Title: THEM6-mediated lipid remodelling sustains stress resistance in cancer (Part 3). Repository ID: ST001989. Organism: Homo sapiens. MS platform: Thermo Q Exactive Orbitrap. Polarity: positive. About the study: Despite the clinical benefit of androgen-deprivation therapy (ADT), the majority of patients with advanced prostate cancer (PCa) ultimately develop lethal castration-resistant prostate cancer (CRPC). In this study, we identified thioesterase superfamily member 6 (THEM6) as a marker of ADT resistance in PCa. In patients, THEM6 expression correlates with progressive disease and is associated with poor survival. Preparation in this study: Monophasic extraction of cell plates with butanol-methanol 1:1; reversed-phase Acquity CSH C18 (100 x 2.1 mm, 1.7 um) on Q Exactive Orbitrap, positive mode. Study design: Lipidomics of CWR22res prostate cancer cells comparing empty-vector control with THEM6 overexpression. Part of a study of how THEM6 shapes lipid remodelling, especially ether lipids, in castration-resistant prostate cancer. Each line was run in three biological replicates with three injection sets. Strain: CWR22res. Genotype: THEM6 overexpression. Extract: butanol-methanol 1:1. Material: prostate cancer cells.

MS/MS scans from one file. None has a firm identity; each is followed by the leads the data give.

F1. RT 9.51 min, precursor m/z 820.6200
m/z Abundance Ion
184.0728 100 C5H15NO4P+
820.6188 5 C48H87NO7P+ (precursor)
Interpretation: Ion C48H87NO7P+, likely [M+H]+ of C48H86NO7P; structure open. (p = 0.72)

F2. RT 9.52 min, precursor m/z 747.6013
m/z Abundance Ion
184.0727 100 C5H15NO4P+
185.0763 29
186.0770 18
604.5359 4
605.5399 2
606.5425 16 C38H72NO4+
747.5942 6 C41H84N2O7P+ (precursor)
Interpretation: Tentative composition C41H84N2O7P+. Another ion of the same compound would help confirm this. (p = 0.68)

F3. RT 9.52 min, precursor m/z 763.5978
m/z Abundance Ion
140.0829 3
152.0557 3
158.9567 2
184.0728 100 C5H15NO4P+
185.0762 14
248.2007 3
352.3951 3
452.9513 3
763.5973 5 C41H84N2O8P+ (precursor)
Interpretation: Ion C41H84N2O8P+, likely [M+NH4]+ of C41H80NO8P; structure open. (p = 0.72)

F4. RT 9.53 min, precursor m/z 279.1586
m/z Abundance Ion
57.0700 21 C4H9+
149.0229 100 C8H5O3+
167.0336 2
205.0853 2
Interpretation: Tentatively Dibutyl phthalate, CCCCOC(=O)c1ccccc1C(=O)OCCCC or a related isomer (C16H22O4, [M+H]+). (p = 0.55).
Chance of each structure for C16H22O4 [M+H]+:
  55% Dibutyl phthalate, CCCCOC(=O)c1ccccc1C(=O)OCCCC
  11% Diisobutyl phthalate, CC(C)COC(=O)c1ccccc1C(=O)OCC(C)C
  34% something else

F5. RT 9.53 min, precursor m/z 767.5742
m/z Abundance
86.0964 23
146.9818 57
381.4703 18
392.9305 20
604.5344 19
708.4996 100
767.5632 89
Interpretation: Precursor loses C3H9N to 708.4996. No confident formula. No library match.

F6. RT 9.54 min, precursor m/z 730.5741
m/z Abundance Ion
138.0278 3
148.1903 3
184.0729 100 C5H15NO4P+
284.8981 4
286.2136 4
311.2580 20 C19H35O3+
313.2715 8 C19H37O3+
496.3854 3
535.5059 18 C35H67O3+
565.8746 5
586.9789 4
591.5314 11 C38H71O4+
Interpretation: Tentative composition C41H81NO7P+. Class: Glycerophospholipids. (p = 0.86)

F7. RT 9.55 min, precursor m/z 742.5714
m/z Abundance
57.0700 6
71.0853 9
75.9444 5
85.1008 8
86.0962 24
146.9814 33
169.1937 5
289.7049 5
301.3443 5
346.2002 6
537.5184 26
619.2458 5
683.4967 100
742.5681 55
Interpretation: Precursor loses C3H9N to 683.4967. No confident formula. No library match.

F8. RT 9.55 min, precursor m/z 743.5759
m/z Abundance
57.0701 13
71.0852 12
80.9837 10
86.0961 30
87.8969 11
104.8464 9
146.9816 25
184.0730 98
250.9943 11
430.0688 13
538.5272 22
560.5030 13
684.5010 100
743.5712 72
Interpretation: Precursor loses C3H9N to 684.5010. No confident formula. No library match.

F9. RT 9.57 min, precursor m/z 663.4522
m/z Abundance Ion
117.0907 23
154.9267 23
196.0162 22
213.7879 23
281.7165 25
341.8038 22
495.2627 47 C30H40O4P+
551.3243 100 C34H48O4P+
607.3864 99 C38H56O4P+ (loss of C4H8)
663.4514 36 C42H64O4P+ (precursor)
Interpretation: [M+H]+ of C42H63O4P, probably Tris(2,4-di-tert-butylphenyl)phosphate, CC(C)(C)c1ccc(OP(=O)(Oc2ccc(C(C)(C)C)cc2C(C)(C)C)Oc2ccc(C(C)(C)C)cc2C(C)(C)C)c(C(C)(C)C)c1. Class: Organic phosphoric acids and derivatives. (p = 0.89).
Chance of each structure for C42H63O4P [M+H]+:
  89% Tris(2,4-di-tert-butylphenyl)phosphate, CC(C)(C)c1ccc(OP(=O)(Oc2ccc(C(C)(C)C)cc2C(C)(C)C)Oc2ccc(C(C)(C)C)cc2C(C)(C)C)c(C(C)(C)C)c1
  11% something else

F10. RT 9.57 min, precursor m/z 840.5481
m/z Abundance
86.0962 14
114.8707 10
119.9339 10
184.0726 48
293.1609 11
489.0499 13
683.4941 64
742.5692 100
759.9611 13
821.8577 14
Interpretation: Precursor loses H3PO4 to 742.5692. No confident formula. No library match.

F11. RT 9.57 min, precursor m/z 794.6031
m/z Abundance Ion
184.0727 100 C5H15NO4P+
653.5503 4 C43H73O4+
794.6050 4 C46H85NO7P+ (precursor)
Interpretation: Probably PC O-38:5, C46H84NO7P, as [M+H]+. (p = 0.83)

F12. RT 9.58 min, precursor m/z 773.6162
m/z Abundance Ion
67.0177 4
67.8905 4
78.0110 4
89.0299 5
184.0727 100 C5H15NO4P+
185.0764 19
186.0771 14
205.1143 4
260.9848 5
265.2094 5
275.7548 6
Interpretation: Probably SM 38:2;O3, C43H85N2O7P, as [M+H]+. (p = 0.83)

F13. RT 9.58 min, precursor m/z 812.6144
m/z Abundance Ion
184.0728 100 C5H15NO4P+
812.6134 6 C46H87NO8P+ (precursor)
Interpretation: Ion C46H87NO8P+, likely [M+H]+ of C46H86NO8P; structure open. Class: Glycerophospholipids. (p = 0.89)

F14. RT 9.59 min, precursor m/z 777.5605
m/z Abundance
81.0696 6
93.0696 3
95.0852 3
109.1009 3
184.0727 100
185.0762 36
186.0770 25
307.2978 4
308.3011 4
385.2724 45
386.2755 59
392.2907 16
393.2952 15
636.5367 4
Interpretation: Composition C45H79NO7P+; not identified further. Class: Glycerophospholipids. What was isolated is the M+1 isotope of that ion. (p = 0.95)

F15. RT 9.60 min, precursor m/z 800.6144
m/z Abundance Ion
184.0728 100 C5H15NO4P+
800.6136 6 C45H87NO8P+ (precursor)
Interpretation: Tentative composition C45H87NO8P+. Class: Glycerophospholipids. (p = 0.87)

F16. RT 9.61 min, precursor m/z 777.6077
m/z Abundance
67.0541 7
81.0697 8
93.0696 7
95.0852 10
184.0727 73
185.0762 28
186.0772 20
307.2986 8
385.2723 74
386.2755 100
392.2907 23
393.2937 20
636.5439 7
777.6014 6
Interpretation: No confident formula. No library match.

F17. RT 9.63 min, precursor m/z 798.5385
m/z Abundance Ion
120.9666 8
164.0080 14 C2H8NNaO4P+
184.0724 100
185.0759 12
370.2482 7
396.7682 7
403.1089 8
441.1966 8
569.2652 8
609.9346 8
657.5207 15
703.8088 8
755.4896 13
798.5291 13 C45H78NNaO7P+ (precursor)
Interpretation: Tentative composition C45H78NNaO7P+. Class: Glycerophospholipids. (p = 0.85)

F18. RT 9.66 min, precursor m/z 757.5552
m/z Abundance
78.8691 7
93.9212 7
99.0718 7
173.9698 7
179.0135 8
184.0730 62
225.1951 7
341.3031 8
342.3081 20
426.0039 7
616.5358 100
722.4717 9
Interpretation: Composition C42H79NO8P+; not identified further. What was isolated is the M+1 isotope of that ion.

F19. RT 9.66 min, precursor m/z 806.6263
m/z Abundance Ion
138.0941 8
182.9503 8
184.0730 100 C5H15NO4P+
328.7767 9
329.8513 9
370.2413 9
621.5668 17
665.5465 16 C37H78O7P+
772.4186 11
806.6212 14 C44H89NO9P+ (precursor)
Interpretation: Tentative composition C44H89NO9P+. Class: Glycerophospholipids. (p = 0.76)

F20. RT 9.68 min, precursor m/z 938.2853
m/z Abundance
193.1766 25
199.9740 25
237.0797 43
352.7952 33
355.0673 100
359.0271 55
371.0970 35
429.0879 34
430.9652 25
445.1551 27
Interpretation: Reads as siloxane background ion. (p = 0.95)

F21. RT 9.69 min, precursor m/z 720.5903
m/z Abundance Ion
184.0728 100 C5H15NO4P+
720.5882 7 C40H83NO7P+ (precursor)
Interpretation: Ion C40H83NO7P+, likely [M+H]+ of C40H82NO7P; structure open. Class: Glycerophospholipids. (p = 0.88)

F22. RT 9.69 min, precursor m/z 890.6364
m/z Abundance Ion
69.0929 10
81.8670 14
188.9866 14 C2H5O10+
264.2676 100 C18H34N+
365.3381 14
528.0316 14
539.9401 14
630.6129 28
710.9553 16
792.6665 69 C48H90NO7+ (loss of H2O4S)
Interpretation: Tentatively the lipid SHexCer 42:2;O2 (C48H91NO11S, [M+H]+). (p = 0.70)

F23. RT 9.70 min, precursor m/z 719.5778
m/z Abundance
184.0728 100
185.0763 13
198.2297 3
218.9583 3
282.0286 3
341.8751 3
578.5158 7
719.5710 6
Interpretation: Probably PC O-32:1, C40H80NO7P, as [M+H]+. What was isolated is the M+1 isotope of that ion. (p = 0.87)

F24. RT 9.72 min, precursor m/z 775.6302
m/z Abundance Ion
184.0728 100 C5H15NO4P+
185.0765 17
186.0774 7
313.2732 3
Interpretation: Probably SM 38:1;O3, C43H88N2O7P, as [M]+. (p = 0.84)

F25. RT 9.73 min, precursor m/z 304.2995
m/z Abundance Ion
65.9874 6
68.0993 7
82.1154 6
85.9617 6
91.0539 8 C7H7+
111.1165 32 C8H15+
113.0592 9
304.2979 100 C21H38N+ (precursor)
Interpretation: Tentative composition C21H38N+. (p = 0.71)

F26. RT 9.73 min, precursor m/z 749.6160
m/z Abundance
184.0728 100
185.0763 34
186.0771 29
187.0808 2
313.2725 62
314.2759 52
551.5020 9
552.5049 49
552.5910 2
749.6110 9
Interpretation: Tentatively the lipid PC O-33:1 (C41H82NO7P, [M+NH4]+).

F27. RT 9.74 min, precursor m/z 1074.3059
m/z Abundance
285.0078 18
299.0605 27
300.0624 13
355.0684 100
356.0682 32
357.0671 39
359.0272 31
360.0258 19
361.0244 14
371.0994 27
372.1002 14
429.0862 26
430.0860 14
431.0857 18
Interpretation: Reads as siloxane background ion. (p = 0.95)

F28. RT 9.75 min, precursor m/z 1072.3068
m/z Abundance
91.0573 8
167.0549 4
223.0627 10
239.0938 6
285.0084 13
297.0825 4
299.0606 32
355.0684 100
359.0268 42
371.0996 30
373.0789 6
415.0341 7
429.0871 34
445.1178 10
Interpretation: Reads as siloxane background ion. (p = 0.95)

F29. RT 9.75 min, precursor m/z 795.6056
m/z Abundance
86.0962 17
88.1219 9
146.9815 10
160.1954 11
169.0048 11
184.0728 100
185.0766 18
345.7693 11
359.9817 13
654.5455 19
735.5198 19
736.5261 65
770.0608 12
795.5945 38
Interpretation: Tentatively the lipid PC O-38:5 (C46H84NO7P, [M+H]+). What was isolated is the M+1 isotope of that ion. (p = 0.61)
